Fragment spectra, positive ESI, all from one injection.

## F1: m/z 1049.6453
big peaks (30-100%): 104.107 [C5H14NO+]	184.074 [C5H15NO4P+]	487.281
mid-size peaks (10-30%): 185.077	524.372	525.376	526.378	546.355
small peaks (0-10%): 86.097 [C5H12N+]	91.951	105.111	186.078	506.358	507.364
ID: Best ion formula, uncertain: C49H99N2O17P2+. (p = 0.54) The spectrum may be mixed. Observed at 247 s. CE 27.5.

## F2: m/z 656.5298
big peaks (30-100%): 89.060	91.951	133.086
mid-size peaks (10-30%): 57.071 [C4H9+]	71.086 [C5H11+]	151.119	219.849	260.957	369.304	406.982	453.992	483.266	635.994
ID: Tentatively CCCCCCCCCCCCCCCCOCCOCCOCCOCCOCCOCCOCCOCCOCCO or a related isomer (C34H70O10, [M+NH4]+). Likely class: Organooxygen compounds. A better scan would help confirm this. (p = 0.66). Observed at 281 s. CE 27.5.
Chance of each structure for C34H70O10 [M+NH4]+: 66% CCCCCCCCCCCCCCCCOCCOCCOCCOCCOCCOCCOCCOCCOCCO | 34% not listed

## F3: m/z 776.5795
big peaks (30-100%): 184.074 [C5H15NO4P+]
small peaks (0-10%): 91.952
ID: Tentatively the lipid PC 34:1;O (C42H82NO9P, [M+H]+). (p = 0.58). Observed at 347 s. CE 27.5.

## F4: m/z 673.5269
big peaks (30-100%): 184.074 [C5H15NO4P+]
small peaks (0-10%): 86.097 [C5H12N+]	146.982
ID: C37H74N2O6P+; most likely C37H73N2O6P as [M+H]+. No structure assigned. Likely class: Sphingolipids. (p = 0.86). Observed at 356 s. CE 27.5.

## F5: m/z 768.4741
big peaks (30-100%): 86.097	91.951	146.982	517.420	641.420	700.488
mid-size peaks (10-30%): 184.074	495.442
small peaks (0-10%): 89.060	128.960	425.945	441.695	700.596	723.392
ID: By mass alone: 89.060 C4H9O2+, 86.097 C5H12N+. Observed at 427 s. CE 27.5.

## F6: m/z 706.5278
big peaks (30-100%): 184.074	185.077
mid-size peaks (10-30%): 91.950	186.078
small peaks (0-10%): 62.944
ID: Likely the lipid PC 30:1 (C38H74NO8P, [M+H]+). What was isolated is the M+2 isotope of that ion. (p = 0.83). Observed at 447 s. CE 27.5.

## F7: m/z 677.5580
big peaks (30-100%): 184.074 [C5H15NO4P+]
small peaks (0-10%): 91.949	91.954
ID: C37H78N2O6P+; most likely C37H77N2O6P as [M+H]+. No structure assigned. (p = 0.83). Observed at 452 s. CE 27.5.

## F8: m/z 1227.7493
big peaks (30-100%): 91.951	204.088 [C8H14NO5+]	264.269 [C18H34N+]
mid-size peaks (10-30%): 146.981	186.076 [C8H12NO4+]	241.739	258.982	262.012	282.311	355.441	520.516
ID: Tentatively CCCCCCCCCCCCCC=CC(O)C(COC1OC(CO)C(OC2OC(COC3OC(CO)C(O)C(O)C3NC(C)=O)C(O)C(OC3OC(CO)C(O)C(O)C3O)C2O)C(O)C1O)NC(=O)CCCCCCCCCCCCCCC or a related isomer (C60H110N2O23, [M+H]+). Likely class: Sphingolipids. A better scan would help confirm this. (p = 0.52). Observed at 462 s. CE 27.5.
Chance of each structure for C60H110N2O23 [M+H]+: 20% Gb4Cer d18:1/16:0, CCCCCCCCCCCCCC=CC(O)C(COC1OC(CO)C(OC2OC(CO)C(OC3OC(CO)C(O)C(OC4OC(CO)C(O)C(O)C4NC(C)=O)C3O)C(O)C2O)C(O)C1O)NC(=O)CCCCCCCCCCCCCCC | 4% iGb4Cer d18:1/16:0, CCCCCCCCCCCCCC=CC(O)C(COC1OC(CO)C(OC2OC(CO)C(O)C(OC3OC(CO)C(O)C(OC4OC(CO)C(O)C(O)C4NC(C)=O)C3O)C2O)C(O)C1O)NC(=O)CCCCCCCCCCCCCCC | 3% CCCCCCCCCCCCCC=CC(O)C(COC1OC(CO)C(OC2OC(CO)C(OC3OC(CO)C(O)C(O)C3NC(C)=O)C(OC3OC(CO)C(O)C(O)C3O)C2O)C(O)C1O)NC(=O)CCCCCCCCCCCCCCC | 3% CCCCCCCCCCCCCC=CC(O)C(COC1OC(CO)C(OC2OC(COC3OC(CO)C(O)C(O)C3NC(C)=O)C(O)C(OC3OC(CO)C(O)C(O)C3O)C2O)C(O)C1O)NC(=O)CCCCCCCCCCCCCCC | 70% not listed

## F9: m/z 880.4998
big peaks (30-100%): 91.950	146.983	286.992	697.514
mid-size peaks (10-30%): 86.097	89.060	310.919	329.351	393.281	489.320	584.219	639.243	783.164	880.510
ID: By mass alone: 89.060 C4H9O2+, 86.097 C5H12N+. Commonly read as 89.060 (polyethylene glycol unit), 86.097 (leucine or isoleucine immonium), though other structures fit. The spectrum may be mixed. Observed at 490 s. CE 27.5.

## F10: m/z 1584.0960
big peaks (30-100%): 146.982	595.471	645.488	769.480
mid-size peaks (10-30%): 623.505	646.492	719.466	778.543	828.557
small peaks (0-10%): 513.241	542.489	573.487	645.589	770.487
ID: Best ion formula, uncertain: C90H157N2O16P2+. Another ion of the same compound would help confirm this. Some main peaks are unassigned, so the spectrum may be mixed. Observed at 500 s. CE 27.5.

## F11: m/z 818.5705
big peaks (30-100%): 91.951	184.074 [C5H15NO4P+]
small peaks (0-10%): 296.151 [C15H22NO5+]	682.961	714.866
ID: Best ion formula, uncertain: C47H81NO8P+. Likely class: Glycerophospholipids. (p = 0.81). Observed at 542 s. CE 27.5.

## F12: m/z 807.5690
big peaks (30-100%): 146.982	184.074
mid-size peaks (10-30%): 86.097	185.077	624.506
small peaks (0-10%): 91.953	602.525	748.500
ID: Likely the lipid PC 38:6 (C46H80NO8P, [M+H]+). What was isolated is the M+1 isotope of that ion. (p = 0.81). Observed at 549 s. CE 27.5.

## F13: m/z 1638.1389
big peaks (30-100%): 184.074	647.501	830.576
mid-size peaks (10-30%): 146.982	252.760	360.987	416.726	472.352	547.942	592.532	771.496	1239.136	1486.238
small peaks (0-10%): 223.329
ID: Best ion formula, uncertain: C92H164N2NaO16P2+. Another ion of the same compound would help confirm this. Some main peaks are unassigned, so the spectrum may be mixed. Observed at 573 s. CE 27.5.

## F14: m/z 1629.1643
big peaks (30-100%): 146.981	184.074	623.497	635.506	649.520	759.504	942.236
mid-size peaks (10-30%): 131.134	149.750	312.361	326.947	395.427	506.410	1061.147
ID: Best ion formula, uncertain: C92H164N3O16P2+. Another ion of the same compound would help confirm this. Some main peaks are unassigned, so the spectrum may be mixed. Observed at 591 s. CE 27.5.

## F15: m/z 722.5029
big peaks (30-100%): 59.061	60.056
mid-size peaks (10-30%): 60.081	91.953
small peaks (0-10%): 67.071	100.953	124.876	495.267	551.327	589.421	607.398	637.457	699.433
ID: By mass alone: 60.081 C3H10N+, 59.061 C2H7N2+. Observed at 607 s. CE 27.5.

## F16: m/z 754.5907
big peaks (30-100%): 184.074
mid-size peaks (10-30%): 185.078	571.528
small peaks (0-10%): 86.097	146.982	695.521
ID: Best ion formula, uncertain: C41H83N2NaO6P+. What was isolated is the M+1 isotope of that ion. (p = 0.89) The spectrum may be mixed. Observed at 628 s. CE 27.5.

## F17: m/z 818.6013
big peaks (30-100%): 184.074 [C5H15NO4P+]
small peaks (0-10%): 86.097 [C5H12N+]	91.952
ID: C48H85NO7P+; most likely C48H84NO7P as [M+H]+. No structure assigned. Likely class: Glycerophospholipids. (p = 0.89). Observed at 672 s. CE 27.5.

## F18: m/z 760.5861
big peaks (30-100%): 184.074 [C5H15NO4P+]
small peaks (0-10%): 86.097
ID: C42H83NO8P+; most likely C42H82NO8P as [M+H]+. No structure assigned. Likely class: Glycerophospholipids. (p = 0.88). Observed at 687 s. CE 27.5.

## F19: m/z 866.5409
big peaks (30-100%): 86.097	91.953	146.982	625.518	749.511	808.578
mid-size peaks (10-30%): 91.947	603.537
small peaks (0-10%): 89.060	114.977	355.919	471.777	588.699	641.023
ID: By mass alone: 89.060 C4H9O2+, 86.097 C5H12N+. Commonly read as 86.097 (leucine or isoleucine immonium), though other structures fit. Observed at 691 s. CE 27.5.

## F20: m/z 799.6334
big peaks (30-100%): 184.074 [C5H15NO4P+]
mid-size peaks (10-30%): 91.951	185.078	186.079
small peaks (0-10%): 86.097 [C5H12N+]	146.983	675.535
ID: Best ion formula, uncertain: C45H88N2O7P+. Another ion of the same compound would help confirm this. (p = 0.70). Observed at 700 s. CE 27.5.

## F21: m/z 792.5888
big peaks (30-100%): 57.070 [C4H9+]	71.086 [C5H11+]	86.097 [C5H12N+]	91.949	91.954	146.982	184.074 [C5H15NO4P+]	190.182 [C10H24NO2+]	340.813	346.917	389.738	587.534	609.517	733.515 [C43H74O7P+ loss of C3H9N]
ID: Tentatively the lipid PC O-38:6 (C46H82NO7P, [M+H]+). (p = 0.66). Observed at 700 s. CE 27.5.

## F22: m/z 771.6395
big peaks (30-100%): 184.074 [C5H15NO4P+]
small peaks (0-10%): 86.097 [C5H12N+]	91.950	91.955	630.556
ID: Likely the lipid SM 39:2;O2 (C44H87N2O6P, [M+H]+). A better scan would help confirm this. (p = 0.85). Observed at 726 s. CE 27.5.

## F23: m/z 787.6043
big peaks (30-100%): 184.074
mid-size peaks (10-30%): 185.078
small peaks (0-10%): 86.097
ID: Composition C44H85NO8P+; not identified further. Likely class: Glycerophospholipids. What was isolated is the M+1 isotope of that ion. (p = 0.98). Observed at 763 s. CE 27.5.

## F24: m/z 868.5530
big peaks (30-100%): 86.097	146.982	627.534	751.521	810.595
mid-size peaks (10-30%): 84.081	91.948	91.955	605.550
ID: By mass alone: 86.097 C5H12N+, 84.081 C5H10N+. Commonly read as 86.097 (leucine or isoleucine immonium), though other structures fit. Observed at 769 s. CE 27.5.

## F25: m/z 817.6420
big peaks (30-100%): 184.074 [C5H15NO4P+]	185.077
mid-size peaks (10-30%): 186.078
small peaks (0-10%): 86.097	91.949	91.955
ID: Best ion formula, uncertain: C45H90N2O8P+. Observed at 820 s. CE 27.5.

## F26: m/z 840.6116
big peaks (30-100%): 184.074
small peaks (0-10%): 86.097 [C5H12N+]
ID: Best ion formula, uncertain: C45H88NNaO9P+. Another ion of the same compound would help confirm this. (p = 0.68) The spectrum may be mixed. Observed at 860 s. CE 27.5.

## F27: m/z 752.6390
big peaks (30-100%): 250.253 [C17H32N+]	264.269 [C18H34N+]
mid-size peaks (10-30%): 91.953	164.009	175.051	184.073	241.258	268.265 [C17H34NO+]	302.817	577.338	645.050	675.511
small peaks (0-10%): 252.268 [C17H34N+]	483.482
ID: C45H86NO7+; most likely C45H87NO8 as [M+H-H2O]+. No structure assigned. A better scan would help confirm this. (p = 0.91). Observed at 870 s. CE 27.5.

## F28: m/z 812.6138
big peaks (30-100%): 146.982	184.074 [C5H15NO4P+]
mid-size peaks (10-30%): 86.097 [C5H12N+]	607.568 [C39H75O4+]	629.548
small peaks (0-10%): 57.070	71.086	91.951	469.270 [C25H42O6P+]	753.543 [C43H78O8P+ loss of C3H9N]
ID: Best ion formula, uncertain: C46H87NO8P+. This spectrum alone may not be enough to confirm it. (p = 0.70). Observed at 898 s. CE 27.5.

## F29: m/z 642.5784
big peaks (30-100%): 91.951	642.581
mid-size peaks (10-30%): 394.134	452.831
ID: Composition C40H77NNaO3+; not identified further. Another ion of the same compound would help confirm this. Observed at 899 s. CE 27.5.

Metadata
MS platform: Thermo Q Exactive Orbitrap
Run type: pooled QC
Sample metadata: chromatography: Reversed phase; Thermo Acclaim C30 (150 x 2.1mm,3um); material: Blood (plasma)
Data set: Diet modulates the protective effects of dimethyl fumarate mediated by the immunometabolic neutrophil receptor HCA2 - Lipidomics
